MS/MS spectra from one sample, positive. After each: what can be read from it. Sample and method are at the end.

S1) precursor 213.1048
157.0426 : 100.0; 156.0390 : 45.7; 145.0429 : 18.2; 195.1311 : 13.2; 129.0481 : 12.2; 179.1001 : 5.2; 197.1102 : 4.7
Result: Not annotated. Observed at 10.0 min.

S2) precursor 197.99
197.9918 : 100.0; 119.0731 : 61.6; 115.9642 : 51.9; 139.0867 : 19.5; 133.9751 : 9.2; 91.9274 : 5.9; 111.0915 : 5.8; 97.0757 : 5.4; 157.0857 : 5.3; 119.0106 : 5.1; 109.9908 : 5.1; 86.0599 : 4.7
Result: No confident match or formula. Observed at 10.3 min.

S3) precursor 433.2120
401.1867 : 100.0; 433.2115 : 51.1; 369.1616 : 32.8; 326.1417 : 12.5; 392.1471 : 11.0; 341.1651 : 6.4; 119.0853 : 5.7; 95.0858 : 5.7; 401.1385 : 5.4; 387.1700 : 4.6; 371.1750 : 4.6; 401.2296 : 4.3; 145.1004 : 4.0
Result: By mass alone: 119.0853 C9H11+, 95.0858 C7H11+. Observed at 10.2 min.

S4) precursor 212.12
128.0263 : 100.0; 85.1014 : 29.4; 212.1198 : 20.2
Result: By mass alone: 85.1014 C6H13+. Observed at 10.4 min.

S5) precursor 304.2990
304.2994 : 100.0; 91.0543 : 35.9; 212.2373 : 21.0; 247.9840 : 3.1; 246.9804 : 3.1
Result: By mass alone: 91.0543 C7H7+. Possible markers: 91.0543 (benzyl or tropylium). Observed at 10.5 min.

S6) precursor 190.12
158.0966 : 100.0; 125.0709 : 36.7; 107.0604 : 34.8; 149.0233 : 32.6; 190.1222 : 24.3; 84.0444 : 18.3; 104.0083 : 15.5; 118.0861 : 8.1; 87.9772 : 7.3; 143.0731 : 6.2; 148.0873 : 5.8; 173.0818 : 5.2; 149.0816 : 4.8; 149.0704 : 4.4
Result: By mass alone: 148.0873 C8H10N3+, 118.0861 C5H12NO2+, 84.0444 C4H6NO+. Possible markers: 84.0444 (glutamate or glutamine fragment). Observed at 10.4 min.

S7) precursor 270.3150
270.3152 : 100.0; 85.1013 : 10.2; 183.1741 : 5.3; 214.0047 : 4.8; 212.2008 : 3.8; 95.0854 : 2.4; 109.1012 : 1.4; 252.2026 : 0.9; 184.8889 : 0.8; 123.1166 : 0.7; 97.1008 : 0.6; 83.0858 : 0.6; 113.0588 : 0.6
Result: By mass alone: 85.1013 C6H13+. Observed at 10.5 min.

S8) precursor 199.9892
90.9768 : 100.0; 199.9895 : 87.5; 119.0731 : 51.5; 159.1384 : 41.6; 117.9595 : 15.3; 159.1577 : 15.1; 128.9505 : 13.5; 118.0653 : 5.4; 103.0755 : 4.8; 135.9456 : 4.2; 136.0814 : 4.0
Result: Unassigned. Observed at 10.3 min.

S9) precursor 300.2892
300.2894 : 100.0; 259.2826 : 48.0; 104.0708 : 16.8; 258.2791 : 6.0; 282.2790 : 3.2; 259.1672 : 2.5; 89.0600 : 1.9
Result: By mass alone: 104.0708 C4H10NO2+. Observed at 9.9 min.

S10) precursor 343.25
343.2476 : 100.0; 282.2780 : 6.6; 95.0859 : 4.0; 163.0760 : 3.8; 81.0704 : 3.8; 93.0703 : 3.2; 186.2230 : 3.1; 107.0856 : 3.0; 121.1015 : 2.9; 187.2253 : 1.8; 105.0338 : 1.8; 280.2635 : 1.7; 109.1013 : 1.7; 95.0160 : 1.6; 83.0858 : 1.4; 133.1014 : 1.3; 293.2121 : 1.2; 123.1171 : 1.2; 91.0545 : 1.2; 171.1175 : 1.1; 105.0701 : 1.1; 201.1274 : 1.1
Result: By mass alone: 133.1014 C10H13+, 123.1171 C9H15+, 121.1015 C9H13+, 109.1013 C8H13+, 107.0856 C8H11+, 105.0701 C8H9+, 95.0859 C7H11+, 93.0703 C7H9+, 91.0545 C7H7+, 83.0858 C6H11+, 81.0704 C6H9+. Possible markers: 91.0545 (benzyl or tropylium). Observed at 10.0 min.

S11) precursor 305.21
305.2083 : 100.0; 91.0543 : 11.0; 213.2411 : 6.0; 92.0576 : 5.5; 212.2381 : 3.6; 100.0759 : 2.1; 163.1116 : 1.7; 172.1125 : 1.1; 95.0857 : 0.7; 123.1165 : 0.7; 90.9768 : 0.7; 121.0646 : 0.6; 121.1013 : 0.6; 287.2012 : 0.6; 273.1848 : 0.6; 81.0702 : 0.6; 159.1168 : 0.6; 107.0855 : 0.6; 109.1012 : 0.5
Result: By mass alone: 163.1116 C11H15O+, 159.1168 C12H15+, 123.1165 C9H15+, 121.1013 C9H13+, 121.0646 C8H9O+, 107.0855 C8H11+, 100.0759 C5H10NO+, 95.0857 C7H11+, 91.0543 C7H7+, 81.0702 C6H9+. Possible markers: 91.0543 (benzyl or tropylium). Observed at 10.4 min.

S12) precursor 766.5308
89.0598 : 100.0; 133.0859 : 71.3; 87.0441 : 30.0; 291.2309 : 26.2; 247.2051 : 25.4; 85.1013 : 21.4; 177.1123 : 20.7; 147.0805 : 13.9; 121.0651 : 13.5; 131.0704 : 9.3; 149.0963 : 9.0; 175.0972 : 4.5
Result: By mass alone: 149.0963 C10H13O+, 133.0859 C6H13O3+, 131.0704 C6H11O3+, 121.0651 C8H9O+, 89.0598 C4H9O2+, 87.0441 C4H7O2+, 85.1013 C6H13+. Possible markers: 133.0859 (polyethylene glycol unit), 89.0598 (polyethylene glycol unit). Observed at 10.6 min.

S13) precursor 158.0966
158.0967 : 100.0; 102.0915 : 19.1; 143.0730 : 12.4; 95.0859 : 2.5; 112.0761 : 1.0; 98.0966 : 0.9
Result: No confident match or formula. Observed at 10.1 min.

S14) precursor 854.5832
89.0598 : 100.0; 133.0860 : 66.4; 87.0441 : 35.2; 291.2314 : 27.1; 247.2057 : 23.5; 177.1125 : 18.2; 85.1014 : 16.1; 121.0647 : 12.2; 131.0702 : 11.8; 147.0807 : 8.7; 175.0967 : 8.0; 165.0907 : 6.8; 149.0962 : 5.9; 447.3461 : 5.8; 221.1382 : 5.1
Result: By mass alone: 149.0962 C10H13O+, 133.0860 C6H13O3+, 131.0702 C6H11O3+, 121.0647 C8H9O+, 89.0598 C4H9O2+, 87.0441 C4H7O2+, 85.1014 C6H13+. Possible markers: 133.0860 (polyethylene glycol unit), 89.0598 (polyethylene glycol unit). Observed at 10.6 min.

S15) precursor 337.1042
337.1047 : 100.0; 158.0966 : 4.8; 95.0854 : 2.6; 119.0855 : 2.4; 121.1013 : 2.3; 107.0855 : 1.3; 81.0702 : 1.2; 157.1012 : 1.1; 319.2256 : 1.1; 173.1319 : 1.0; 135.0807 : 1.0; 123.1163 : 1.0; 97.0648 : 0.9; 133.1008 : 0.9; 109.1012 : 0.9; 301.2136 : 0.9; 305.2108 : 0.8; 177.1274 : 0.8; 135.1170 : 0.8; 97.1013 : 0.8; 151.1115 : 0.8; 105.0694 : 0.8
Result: By mass alone: 157.1012 C12H13+, 151.1115 C10H15O+, 135.1170 C10H15+, 135.0807 C9H11O+, 133.1008 C10H13+, 121.1013 C9H13+, 119.0855 C9H11+, 109.1012 C8H13+, 107.0855 C8H11+, 105.0694 C8H9+, 97.1013 C7H13+, 97.0648 C6H9O+, 95.0854 C7H11+, 81.0702 C6H9+. Observed at 9.9 min.

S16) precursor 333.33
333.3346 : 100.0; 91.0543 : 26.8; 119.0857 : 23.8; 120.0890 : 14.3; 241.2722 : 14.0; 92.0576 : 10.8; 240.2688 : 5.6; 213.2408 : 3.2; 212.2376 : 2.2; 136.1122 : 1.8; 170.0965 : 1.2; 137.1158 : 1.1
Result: By mass alone: 119.0857 C9H11+, 91.0543 C7H7+. Possible markers: 91.0543 (benzyl or tropylium). Observed at 10.3 min.

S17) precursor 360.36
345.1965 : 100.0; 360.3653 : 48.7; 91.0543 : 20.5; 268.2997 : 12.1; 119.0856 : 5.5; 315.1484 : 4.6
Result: By mass alone: 119.0856 C9H11+, 91.0543 C7H7+. Possible markers: 91.0543 (benzyl or tropylium). Observed at 10.6 min.

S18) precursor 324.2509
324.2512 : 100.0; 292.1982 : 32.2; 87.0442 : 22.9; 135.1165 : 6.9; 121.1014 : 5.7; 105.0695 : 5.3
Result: By mass alone: 121.1014 C9H13+, 105.0695 C8H9+, 87.0442 C4H7O2+. Observed at 10.2 min.

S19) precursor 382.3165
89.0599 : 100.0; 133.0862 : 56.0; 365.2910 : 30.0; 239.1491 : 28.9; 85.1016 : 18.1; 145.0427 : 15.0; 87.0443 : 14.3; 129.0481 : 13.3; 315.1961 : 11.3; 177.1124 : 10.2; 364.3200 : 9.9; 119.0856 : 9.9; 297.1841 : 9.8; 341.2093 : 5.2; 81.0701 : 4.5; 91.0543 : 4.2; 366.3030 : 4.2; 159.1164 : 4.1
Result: By mass alone: 133.0862 C6H13O3+, 119.0856 C9H11+, 89.0599 C4H9O2+, 87.0443 C4H7O2+, 85.1016 C6H13+. Possible markers: 133.0862 (polyethylene glycol unit), 89.0599 (polyethylene glycol unit). Observed at 10.0 min.

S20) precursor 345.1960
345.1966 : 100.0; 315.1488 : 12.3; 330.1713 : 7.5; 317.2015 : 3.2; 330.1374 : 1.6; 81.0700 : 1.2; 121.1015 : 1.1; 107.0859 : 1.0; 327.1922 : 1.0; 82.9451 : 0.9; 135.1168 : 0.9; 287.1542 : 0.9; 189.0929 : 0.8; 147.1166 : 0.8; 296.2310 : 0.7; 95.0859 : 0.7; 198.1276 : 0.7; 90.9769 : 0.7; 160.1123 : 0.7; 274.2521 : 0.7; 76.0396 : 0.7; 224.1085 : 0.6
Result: By mass alone: 160.1123 C11H14N+, 147.1166 C11H15+, 135.1168 C10H15+, 121.1015 C9H13+, 107.0859 C8H11+, 95.0859 C7H11+, 81.0700 C6H9+, 76.0396 C2H6NO2+. Observed at 10.6 min.

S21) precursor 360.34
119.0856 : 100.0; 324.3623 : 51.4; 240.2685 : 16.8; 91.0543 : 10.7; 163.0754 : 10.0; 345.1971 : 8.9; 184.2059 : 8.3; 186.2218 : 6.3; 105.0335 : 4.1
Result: By mass alone: 119.0856 C9H11+, 91.0543 C7H7+. Observed at 10.5 min.

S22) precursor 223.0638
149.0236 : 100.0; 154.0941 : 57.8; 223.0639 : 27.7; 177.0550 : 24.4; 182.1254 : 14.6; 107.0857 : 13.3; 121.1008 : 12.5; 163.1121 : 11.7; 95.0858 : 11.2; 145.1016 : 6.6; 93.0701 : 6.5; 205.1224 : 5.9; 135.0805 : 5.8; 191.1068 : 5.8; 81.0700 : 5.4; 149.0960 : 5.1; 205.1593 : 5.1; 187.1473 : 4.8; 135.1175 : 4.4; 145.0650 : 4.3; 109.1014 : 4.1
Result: By mass alone: 135.0805 C9H11O+, 107.0857 C8H11+, 95.0858 C7H11+, 93.0701 C7H9+, 81.0700 C6H9+. Observed at 10.0 min.

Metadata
Source given for the study: environmental samples
Acquired on: Q Exactive
Extract: PPL solid phase extraction
Setting: coral reef
Material: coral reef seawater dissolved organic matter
Study: Coral Reef DOM - HRAMP
Keywords: Coral reef, DOM, Dissolved Organic Matter, Environmental Metabolomics
